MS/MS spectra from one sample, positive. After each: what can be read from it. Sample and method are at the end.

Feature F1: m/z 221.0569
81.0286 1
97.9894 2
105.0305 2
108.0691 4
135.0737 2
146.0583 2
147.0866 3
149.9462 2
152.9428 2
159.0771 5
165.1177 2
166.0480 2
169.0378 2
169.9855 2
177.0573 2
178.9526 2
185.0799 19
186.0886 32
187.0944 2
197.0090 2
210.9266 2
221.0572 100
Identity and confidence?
C10H10ClN4+; most likely C10H9ClN4 as [M+H]+. No structure assigned. A better scan would help confirm this. RT 1.3 min.
Chance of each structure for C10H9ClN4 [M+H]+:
- 0.23 4-N-(6-chloropyridazin-3-yl)benzene-1,4-diamine, Nc1ccc(Nc2ccc(Cl)nn2)cc1
- 0.03 4-N-(5-chloropyrimidin-2-yl)benzene-1,4-diamine, Nc1ccc(Nc2ncc(Cl)cn2)cc1
- 0.03 Nc1ccc(Nc2nccc(Cl)n2)cc1 (in silico)
- 0.71 something else

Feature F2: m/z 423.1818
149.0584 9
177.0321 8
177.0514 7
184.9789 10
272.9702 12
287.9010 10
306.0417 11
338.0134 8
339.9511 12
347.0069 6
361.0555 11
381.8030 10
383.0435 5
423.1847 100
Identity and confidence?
Composition C16H32NaO11+; not identified further. This ion alone may not settle the call. RT 1.3 min.

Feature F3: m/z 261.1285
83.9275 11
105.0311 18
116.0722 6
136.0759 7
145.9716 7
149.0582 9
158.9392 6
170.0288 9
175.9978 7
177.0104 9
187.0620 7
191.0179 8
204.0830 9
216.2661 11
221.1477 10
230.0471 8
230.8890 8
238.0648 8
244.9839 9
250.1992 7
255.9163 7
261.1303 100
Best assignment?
Ion formula probably C10H22NaO6+. This ion alone may not settle the call. RT 1.4 min.

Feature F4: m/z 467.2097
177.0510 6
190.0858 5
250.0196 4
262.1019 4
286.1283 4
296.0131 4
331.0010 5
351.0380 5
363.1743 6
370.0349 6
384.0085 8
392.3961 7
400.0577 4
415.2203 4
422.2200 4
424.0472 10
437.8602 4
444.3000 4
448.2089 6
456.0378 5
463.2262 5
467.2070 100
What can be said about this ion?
Composition C18H36NaO12+; not identified further. This ion alone may not settle the call. RT 1.5 min.

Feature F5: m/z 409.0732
145.0294 6
153.0176 7 C7H5O4+
177.0505 23 C8H10NaO3+
178.0583 8
179.0579 4
199.0381 26 C12H7O3+
201.0416 6
213.1005 4
215.0123 5
233.0215 18
238.9138 4
249.9567 4
262.9850 6
279.0030 5
285.0013 4
335.0382 4
359.2354 4
373.9643 6
377.9713 9
387.9953 4
392.1290 4
409.0734 100 C16H18NaO11+ (precursor)
What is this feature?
C16H18NaO11+; most likely C16H18O11 as [M+Na]+. No structure assigned. RT 1.5 min.
Chance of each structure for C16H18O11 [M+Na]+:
- 0.16 O-Feruloylgalactaric acid, COc1cc(C=CC(=O)OC(C(=O)O)C(O)C(O)C(O)C(=O)O)ccc1O
- 0.84 something else

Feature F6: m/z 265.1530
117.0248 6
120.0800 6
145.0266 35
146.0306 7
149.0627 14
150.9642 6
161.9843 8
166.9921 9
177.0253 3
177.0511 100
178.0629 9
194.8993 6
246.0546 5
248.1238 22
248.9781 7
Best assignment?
Composition C14H21N2O3+; not identified further. A better scan would help confirm this. Much of the strong signal is not assigned to this ion. RT 1.5 min.

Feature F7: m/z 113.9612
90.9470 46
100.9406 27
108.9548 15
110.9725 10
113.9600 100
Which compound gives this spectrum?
Likely inorganic or metal-containing ion. RT 2.1 min.

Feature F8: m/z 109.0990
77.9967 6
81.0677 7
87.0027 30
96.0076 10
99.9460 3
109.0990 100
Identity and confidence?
Precursor loses C2H4 to 81.0677. RT 2.2 min.

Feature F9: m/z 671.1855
85.0250 5
122.1010 6
127.0376 6 C6H7O3+
170.9104 10
190.0480 4
254.9705 7
262.0365 3
285.0063 3
289.0291 4
306.9697 4
315.0331 4 C12H11O10+
332.0455 4
332.0692 7
347.0754 100 C17H15O8+
348.0790 18
349.0850 8
398.0946 4
472.4761 9
509.1203 12
542.9399 8
607.7587 4
644.8591 4
What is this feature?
C29H35O18+; most likely C29H34O18 as [M+H]+. No structure assigned. Likely class: Flavonoids. RT 2.2 min.
Chance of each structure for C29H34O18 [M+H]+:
- 0.08 COc1cc(-c2oc3cc(O)c(OC)c(O)c3c(=O)c2OC2OC(COC3OC(CO)C(O)C(O)C3O)C(O)C(O)C2O)ccc1O
- 0.03 Limocitrin 3-O-sophoroside, COc1cc(-c2oc3c(OC)c(O)cc(O)c3c(=O)c2OC2OC(CO)C(O)C(O)C2OC2OC(CO)C(O)C(O)C2O)ccc1O
- 0.03 COc1cc(-c2oc3c(OC)c(O)cc(O)c3c(=O)c2OC2OC(COC3OC(CO)C(O)C(O)C3O)C(O)C(O)C2O)ccc1O (in silico)
- 0.86 something else

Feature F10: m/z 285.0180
92.0467 32
108.0419 17
130.0142 7
130.0791 9
153.0153 9
155.1059 8
156.0110 100 C6H6NO2S+
159.0099 6
177.0496 8
178.9659 6 C4H4ClN2O2S+
205.0015 6
205.0456 11
214.0837 7
231.0004 8
231.0412 8
231.1227 6
232.1420 10
236.9444 6
238.0483 6
270.8870 7
283.0508 7
285.0222 85 C10H10ClN4O2S+ (precursor)
What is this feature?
[M+H]+ of C10H9ClN4O2S; best candidate, uncertain: Sulfaclozine, Nc1ccc(S(=O)(=O)Nc2cncc(Cl)n2)cc1. Likely class: Benzene and substituted derivatives. A better scan would help confirm this. RT 2.3 min.
Chance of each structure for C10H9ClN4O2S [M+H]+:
- 0.52 Sulfaclozine, Nc1ccc(S(=O)(=O)Nc2cncc(Cl)n2)cc1
- 0.33 Sulfachloropyridazine, Nc1ccc(S(=O)(=O)Nc2ccc(Cl)nn2)cc1
- 0.15 something else

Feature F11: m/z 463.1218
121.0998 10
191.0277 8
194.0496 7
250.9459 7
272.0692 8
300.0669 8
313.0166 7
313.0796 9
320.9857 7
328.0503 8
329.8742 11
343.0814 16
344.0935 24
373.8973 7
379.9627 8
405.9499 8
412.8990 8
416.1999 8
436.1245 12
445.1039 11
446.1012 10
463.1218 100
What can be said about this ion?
Ion formula probably C22H23O11+. RT 2.5 min.

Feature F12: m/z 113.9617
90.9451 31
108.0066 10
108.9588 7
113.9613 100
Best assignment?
Likely inorganic or metal-containing ion. A better scan would help confirm this. RT 2.5 min.

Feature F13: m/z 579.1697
83.0475 3
99.0380 3
143.0805 2
152.0711 3
177.0564 4
178.0556 3
208.0718 3
250.9806 3
271.0586 100 C15H11O5+
272.0580 17
355.8163 3
359.0107 4
373.1202 3
433.1123 54 C21H21O10+
434.1187 8
436.0205 3
486.3160 2
498.1386 3
502.9601 2
530.7180 3
554.5389 3
579.1635 21 C27H31O14+ (precursor)
What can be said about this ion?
[M+H]+ of C27H30O14; a weak lead is Isorhoifolin, CC1OC(OCC2OC(Oc3cc(O)c4c(=O)cc(-c5ccc(O)cc5)oc4c3)C(O)C(O)C2O)C(O)C(O)C1O or something close to it. RT 2.7 min.
Chance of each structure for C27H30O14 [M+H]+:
- 0.66 Isorhoifolin, CC1OC(OCC2OC(Oc3cc(O)c4c(=O)cc(-c5ccc(O)cc5)oc4c3)C(O)C(O)C2O)C(O)C(O)C1O
- 0.34 something else

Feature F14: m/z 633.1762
85.0263 7 C2H6NaO2+
153.0180 28 C7H5O4+
177.0578 5
228.0280 5
303.0825 14 C14H16NaO6+
327.0207 5
331.0541 6
331.0985 9 C12H20NaO9+
331.1323 4
341.0337 7
342.0416 4
344.0150 4
359.0396 7
377.0555 8
378.0567 5
395.0625 9 C17H15O11+
476.1151 31
478.1140 4
479.1266 4 C24H24NaO9+
483.1021 4
630.6991 6
633.1798 100 C28H34NaO15+ (precursor)
What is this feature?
Likely Neohesperidin, COc1ccc(C2CC(=O)c3c(O)cc(OC4OC(CO)C(O)C(O)C4OC4OC(C)C(O)C(O)C4O)cc3O2)cc1O or a close isomer (C28H34O15, [M+Na]+). A better scan would help confirm this. RT 2.8 min.
Chance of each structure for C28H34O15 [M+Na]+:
- 0.17 Hesperidin, COc1ccc(C2CC(=O)c3c(O)cc(OC4OC(COC5OC(C)C(O)C(O)C5O)C(O)C(O)C4O)cc3O2)cc1O
- 0.08 Clematin, COc1cc(C2CC(=O)c3c(O)cc(OC4OC(COC5OC(C)C(O)C(O)C5O)C(O)C(O)C4O)cc3O2)ccc1O
- 0.05 Neohesperidin, COc1ccc(C2CC(=O)c3c(O)cc(OC4OC(CO)C(O)C(O)C4OC4OC(C)C(O)C(O)C4O)cc3O2)cc1O
- 0.04 COc1ccc(C2CC(=O)c3c(O)cc(OC4OCC(O)(COC5OC(C)C(O)C(O)C5O)C(O)C4O)cc3O2)cc1O
- 0.04 COc1ccc(C2CC(=O)c3c(O)cc(OC4OC(C(O)C5OC(C)C(O)C(O)C5O)C(O)C(O)C4O)cc3O2)cc1O
- 0.62 something else

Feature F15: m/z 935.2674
153.0168 15 C7H5O4+
177.0565 14
233.0042 11
303.0858 100 C16H15O6+
304.0945 16
325.0682 10 C18H13O6+
341.0349 15
377.0571 53
419.0637 12 C12H19O16+
431.1277 13 C29H19O4+
449.1408 21
465.1363 23 C22H25O11+
476.1123 30
503.0859 21
603.5625 11
630.1730 61
630.6740 22
631.1660 14
632.1822 12
649.1446 14 C22H33O22+
667.1476 39 C29H31O18+
668.1549 12
What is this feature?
C39H51O26+; most likely C39H50O26 as [M+H]+. No structure assigned. RT 2.8 min.

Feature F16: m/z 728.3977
86.0965 5 C5H12N+
127.0292 5
185.0953 5 C13H13O+
224.1132 9
251.0408 5
275.1281 7
282.1363 8
307.0349 6
339.1653 8
369.1336 5
377.1763 12
474.2349 6
490.2635 14
502.2346 14
541.8448 5
564.5414 5
603.3573 5
615.3083 13 C30H43N6O8+
616.3184 9
668.1487 6
700.4025 14 C35H54N7O8+
728.3974 100 C36H54N7O9+ (precursor)
Which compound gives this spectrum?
Ion formula probably C36H54N7O9+. A better scan would help confirm this. RT 3.9 min.
Chance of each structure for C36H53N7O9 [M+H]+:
- 0.17 CC(C)CC1NC(=O)C(Cc2ccc(O)cc2)NC(=O)CNC(=O)C(CO)NC(=O)C2CCCN2C(=O)C2CCCN2C(=O)C(CC(C)C)NC1=O
- 0.07 Citrusin III, CC(C)CC1NC(=O)C2CCCN2C(=O)C(CO)NC(=O)CNC(=O)C(Cc2ccc(O)cc2)NC(=O)C2CCCN2C(=O)C(CC(C)C)NC1=O
- 0.76 something else

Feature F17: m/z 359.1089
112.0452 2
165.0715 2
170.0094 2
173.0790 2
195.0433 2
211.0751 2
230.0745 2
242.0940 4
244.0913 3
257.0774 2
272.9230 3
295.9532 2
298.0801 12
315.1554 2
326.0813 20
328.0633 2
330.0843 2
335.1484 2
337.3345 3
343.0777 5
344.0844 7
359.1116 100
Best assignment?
Composition C19H19O7+; not identified further. A better scan would help confirm this. RT 4.0 min.

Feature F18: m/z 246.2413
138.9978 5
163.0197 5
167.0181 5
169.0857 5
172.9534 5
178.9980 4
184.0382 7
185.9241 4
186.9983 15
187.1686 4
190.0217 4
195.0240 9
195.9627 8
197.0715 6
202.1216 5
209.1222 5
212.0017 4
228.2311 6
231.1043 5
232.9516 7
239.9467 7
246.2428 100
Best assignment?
Ion formula probably C14H32NO2+. A better scan would help confirm this. RT 4.2 min.

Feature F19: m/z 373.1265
186.0634 1
202.1113 1
253.9644 2
264.0503 1
274.0686 2
276.9349 1
287.0826 2
315.0837 3 C17H15O6+
327.0158 2
329.1004 2 C18H17O6+
337.1015 2
338.3958 1
342.0760 2
343.0798 26 C18H15O7+
344.0870 3
348.7591 2
357.0837 4
358.1045 4
359.1070 2
365.1016 1
369.3947 2
373.1264 100 C20H21O7+ (precursor)
What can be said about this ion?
Ion formula probably C20H21O7+. RT 4.5 min.

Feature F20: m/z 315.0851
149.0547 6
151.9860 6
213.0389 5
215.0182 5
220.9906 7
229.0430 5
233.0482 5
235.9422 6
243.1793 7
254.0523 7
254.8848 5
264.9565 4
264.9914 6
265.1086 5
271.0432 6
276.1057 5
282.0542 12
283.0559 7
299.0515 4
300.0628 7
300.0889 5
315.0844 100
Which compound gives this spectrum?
Ion formula probably C17H15O6+. RT 4.8 min.

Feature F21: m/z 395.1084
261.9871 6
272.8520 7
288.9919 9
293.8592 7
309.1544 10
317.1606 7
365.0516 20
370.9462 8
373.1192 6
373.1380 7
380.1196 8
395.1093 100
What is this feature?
Composition C20H20NaO7+; not identified further. A better scan would help confirm this. RT 4.9 min.

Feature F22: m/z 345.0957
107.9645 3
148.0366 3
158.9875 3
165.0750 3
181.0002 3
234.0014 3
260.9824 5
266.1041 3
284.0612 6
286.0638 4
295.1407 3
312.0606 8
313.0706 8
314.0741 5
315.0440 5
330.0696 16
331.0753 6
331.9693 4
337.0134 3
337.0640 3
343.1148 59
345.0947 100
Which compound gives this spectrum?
C18H17O7+; most likely C18H16O7 as [M+H]+. No structure assigned. RT 4.9 min.

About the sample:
Sample origin: Citrus sinensis
Mass spectrometer: maXis 4G
Study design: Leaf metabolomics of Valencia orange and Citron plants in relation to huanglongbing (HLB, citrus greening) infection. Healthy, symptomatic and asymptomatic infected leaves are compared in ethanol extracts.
Extract: ethanol
Strain: Valencia orange
Material: leaf
Dataset: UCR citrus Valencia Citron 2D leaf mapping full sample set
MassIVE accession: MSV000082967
